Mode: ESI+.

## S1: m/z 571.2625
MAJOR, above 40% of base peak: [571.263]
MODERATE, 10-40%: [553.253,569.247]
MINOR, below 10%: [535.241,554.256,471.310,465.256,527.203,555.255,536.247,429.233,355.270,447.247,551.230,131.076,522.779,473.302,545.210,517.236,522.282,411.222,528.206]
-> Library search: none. No formula scored well. Losses from the precursor: H2O to 553.253, 2 H2O to 535.241. Eluted at 5.0 min.

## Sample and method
Organism: Mus musculus
Mass spectrometer: impact
Study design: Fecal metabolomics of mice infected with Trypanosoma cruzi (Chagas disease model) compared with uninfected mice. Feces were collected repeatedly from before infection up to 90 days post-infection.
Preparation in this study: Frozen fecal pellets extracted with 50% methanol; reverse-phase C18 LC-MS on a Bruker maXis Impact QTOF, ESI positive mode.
Health: Chagas disease (infected)
Material: feces
Extract: 50% methanol
Method: LC-MS C18 positive ESI, maXis Impact
Time: day 35 post-infection
Infection phase: post
Latitude and longitude as deposited: 32.84 N, 117.26 W
Treatment: Trypanosoma cruzi infection (CL+Luc)
MassIVE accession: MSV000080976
